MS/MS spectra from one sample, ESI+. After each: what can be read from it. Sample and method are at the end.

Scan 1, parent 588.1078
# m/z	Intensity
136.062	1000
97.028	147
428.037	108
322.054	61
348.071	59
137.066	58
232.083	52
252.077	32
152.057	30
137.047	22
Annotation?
Tentatively CCOC1OC(COP(=O)(O)OP(=O)(O)OCC2OC(n3cnc4c(N)ncnc43)C(O)C2O)C(O)C1O or a related isomer (C17H27N5O14P2, [M+H]+). Class: Purine nucleotides. Confidence 0.67. Eluted at 0.5 min.
Possible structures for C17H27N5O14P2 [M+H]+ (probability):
- CCOC1OC(COP(=O)(O)OP(=O)(O)OCC2OC(n3cnc4c(N)ncnc43)C(O)C2O)C(O)C1O, p=0.67
- Nc1ncnc2c1ncn2C1OC(COP(=O)(O)OP(=O)(O)OC2CC(CO)C(O)C(O)C2O)C(O)C1O, p=0.03
- none of these, p=0.30
Annotated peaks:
- 97.028: C5H5O2+
- 136.062: C5H6N5+

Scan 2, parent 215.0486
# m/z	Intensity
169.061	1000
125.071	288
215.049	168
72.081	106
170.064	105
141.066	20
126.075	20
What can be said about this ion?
Best ion formula, uncertain: C8H11N2O3S+. Confidence 0.80. Eluted at 0.6 min.
Annotated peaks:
- 125.071: C6H9N2O+ loss of C2H2O2S
- 169.061: C7H9N2O3+ loss of CH2S
- 215.049: C8H11N2O3S+ precursor

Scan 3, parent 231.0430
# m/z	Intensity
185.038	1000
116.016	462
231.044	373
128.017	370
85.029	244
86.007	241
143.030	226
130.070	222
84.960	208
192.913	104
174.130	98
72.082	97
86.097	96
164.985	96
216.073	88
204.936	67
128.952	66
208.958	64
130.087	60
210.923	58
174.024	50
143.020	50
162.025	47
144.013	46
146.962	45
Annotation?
Neutral losses: CH2O2 to 185.038. Low-mass fragments fit 85.029 C4H5O2+, 72.082 C4H10N+. Candidate ion formulas, none certain: C8H11N2O4S+, score 0.31. Eluted at 1.5 min.

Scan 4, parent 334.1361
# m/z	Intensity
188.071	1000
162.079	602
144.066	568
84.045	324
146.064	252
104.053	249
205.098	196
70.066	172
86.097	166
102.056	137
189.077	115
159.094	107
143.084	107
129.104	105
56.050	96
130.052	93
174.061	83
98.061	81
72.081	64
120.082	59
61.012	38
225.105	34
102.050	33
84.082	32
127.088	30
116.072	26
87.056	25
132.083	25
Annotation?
Low-mass fragments fit 144.066 C6H10NO3+, 120.082 C8H10N+, 102.056 C4H8NO2+, 98.061 C5H8NO+, 86.097 C5H12N+, 84.045 C4H6NO+, 72.081 C4H10N+, 70.066 C4H8N+, 56.050 C3H6N+. Eluted at 2.1 min.

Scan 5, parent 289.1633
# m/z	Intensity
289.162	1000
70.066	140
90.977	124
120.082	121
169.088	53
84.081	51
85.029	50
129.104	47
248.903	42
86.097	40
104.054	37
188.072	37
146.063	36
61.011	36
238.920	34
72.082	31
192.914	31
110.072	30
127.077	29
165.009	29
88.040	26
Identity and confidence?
Low-mass fragments fit 88.040 C3H6NO2+, 86.097 C5H12N+, 85.029 C4H5O2+, 84.081 C5H10N+, 72.082 C4H10N+, 70.066 C4H8N+. Eluted at 2.1 min.

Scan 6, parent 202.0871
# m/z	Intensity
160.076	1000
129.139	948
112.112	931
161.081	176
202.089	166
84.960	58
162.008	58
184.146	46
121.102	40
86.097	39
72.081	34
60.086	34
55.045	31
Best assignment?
Neutral losses: C2H2O to 160.076. Eluted at 2.2 min.

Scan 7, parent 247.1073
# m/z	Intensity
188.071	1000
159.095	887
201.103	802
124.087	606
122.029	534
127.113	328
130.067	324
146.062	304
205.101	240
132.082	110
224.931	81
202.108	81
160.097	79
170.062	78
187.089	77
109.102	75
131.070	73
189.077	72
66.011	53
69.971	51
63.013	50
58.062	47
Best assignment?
The ion is C13H15N2O3+. Another ion of the same compound would help confirm this. Some main peaks are unassigned, so the spectrum may be mixed. Eluted at 2.6 min.

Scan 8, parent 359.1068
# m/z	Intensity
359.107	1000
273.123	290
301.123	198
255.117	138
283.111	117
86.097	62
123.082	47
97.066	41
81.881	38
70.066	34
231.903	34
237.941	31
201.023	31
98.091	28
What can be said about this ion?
Low-mass fragments fit 97.066 C6H9O+, 86.097 C5H12N+, 70.066 C4H8N+. Eluted at 2.9 min.

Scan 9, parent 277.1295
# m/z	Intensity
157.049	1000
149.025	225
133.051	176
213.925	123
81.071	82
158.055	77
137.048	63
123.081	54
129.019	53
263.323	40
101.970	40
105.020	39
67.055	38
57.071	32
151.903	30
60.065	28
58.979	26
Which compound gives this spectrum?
Candidate ion formulas, none certain: C13H17N4O3+, score 0.55. Top candidate: [M+H]+ of C13H16N4O3. If C13H17N4O3+: fragment formulas: 133.051 C6H5N4+, 123.081 C8H11O+, 81.071 C6H9+. Eluted at 3.5 min.

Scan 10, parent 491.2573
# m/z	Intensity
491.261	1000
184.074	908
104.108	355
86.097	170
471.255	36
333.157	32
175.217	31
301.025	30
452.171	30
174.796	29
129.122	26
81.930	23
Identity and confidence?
Low-mass fragments fit 104.108 C5H14NO+, 86.097 C5H12N+. Eluted at 4.8 min.

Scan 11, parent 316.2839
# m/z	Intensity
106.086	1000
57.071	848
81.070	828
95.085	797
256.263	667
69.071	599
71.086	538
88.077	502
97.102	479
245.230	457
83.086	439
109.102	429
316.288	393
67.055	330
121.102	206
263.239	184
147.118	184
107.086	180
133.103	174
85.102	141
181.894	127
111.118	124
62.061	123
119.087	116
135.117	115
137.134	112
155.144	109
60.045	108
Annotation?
Best ion formula, uncertain: C18H38NO3+. Confidence 0.52. Eluted at 4.8 min.
Annotated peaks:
- 57.071: C4H9+
- 60.045: C2H6NO+
- 62.061: C2H8NO+
- 67.055: C5H7+
- 69.071: C5H9+
- 71.086: C5H11+
- 81.070: C6H9+
- 83.086: C6H11+
- 85.102: C6H13+
- 88.077: C4H10NO+
- 95.085: C7H11+
- 97.102: C7H13+
- 106.086: C4H12NO2+
- 107.086: C8H11+
- 109.102: C8H13+
- 111.118: C8H15+
- 119.087: C9H11+
- 121.102: C9H13+
- 135.117: C10H15+
- 137.134: C10H17+
- 147.118: C11H15+
- 155.144: C10H19O+
- 256.263: C16H34NO+ loss of C2H4O2
- 263.239: C18H31O+ loss of 2 H2O + NH3
- 316.288: C18H38NO3+ precursor

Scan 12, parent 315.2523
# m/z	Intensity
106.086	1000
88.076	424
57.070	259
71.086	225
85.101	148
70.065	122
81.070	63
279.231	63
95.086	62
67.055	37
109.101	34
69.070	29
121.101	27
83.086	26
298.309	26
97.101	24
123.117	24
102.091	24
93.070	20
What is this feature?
Low-mass fragments fit 106.086 C4H12NO2+, 95.086 C7H11+, 88.076 C4H10NO+, 85.101 C6H13+, 81.070 C6H9+, 71.086 C5H11+, 70.065 C4H8N+, 57.070 C4H9+. Eluted at 4.9 min.

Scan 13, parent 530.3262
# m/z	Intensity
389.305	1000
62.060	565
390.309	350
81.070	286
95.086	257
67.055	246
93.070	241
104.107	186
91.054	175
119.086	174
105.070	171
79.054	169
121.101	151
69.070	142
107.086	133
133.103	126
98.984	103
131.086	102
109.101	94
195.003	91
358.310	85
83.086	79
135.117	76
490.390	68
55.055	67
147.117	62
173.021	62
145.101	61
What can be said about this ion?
Best ion formula, uncertain: C27H49NO7P+. Confidence 0.80. Eluted at 5.3 min.
Annotated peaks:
- 55.055: C4H7+
- 62.060: C2H8NO+
- 67.055: C5H7+
- 69.070: C5H9+
- 79.054: C6H7+
- 81.070: C6H9+
- 83.086: C6H11+
- 91.054: C7H7+
- 93.070: C7H9+
- 95.086: C7H11+
- 98.984: H4O4P+
- 104.107: C5H14NO+
- 105.070: C8H9+
- 107.086: C8H11+
- 109.101: C8H13+
- 119.086: C9H11+
- 121.101: C9H13+
- 131.086: C10H11+
- 135.117: C10H15+
- 145.101: C11H13+
- 147.117: C11H15+
- 173.021: C3H10O6P+
- 358.310: C24H40NO+
- 389.305: C25H41O3+

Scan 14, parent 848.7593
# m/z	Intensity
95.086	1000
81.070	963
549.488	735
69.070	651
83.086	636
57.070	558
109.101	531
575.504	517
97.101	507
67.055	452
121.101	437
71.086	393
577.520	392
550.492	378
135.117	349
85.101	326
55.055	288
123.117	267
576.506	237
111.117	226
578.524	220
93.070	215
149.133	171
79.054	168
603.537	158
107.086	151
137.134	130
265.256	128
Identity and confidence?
Best ion formula, uncertain: C53H100NO6+. Eluted at 7.6 min.

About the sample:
Species: Mus musculus
Mass spectrometer: Q-Exactive
Study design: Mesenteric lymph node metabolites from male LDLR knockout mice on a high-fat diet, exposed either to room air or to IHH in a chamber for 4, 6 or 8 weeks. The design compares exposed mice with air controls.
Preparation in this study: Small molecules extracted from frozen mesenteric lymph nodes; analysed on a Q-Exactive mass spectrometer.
This injection: genotype: LDLR knockout; latitude and longitude as deposited: 32.84 N, 117.26 W; time: 4 weeks; medium: high-fat diet; material: mesenteric lymph node; treatment: room air control
Study: Mouse Mesenteric Lymph Node Metabolites
Keywords: Mouse, Lymph Node
Repository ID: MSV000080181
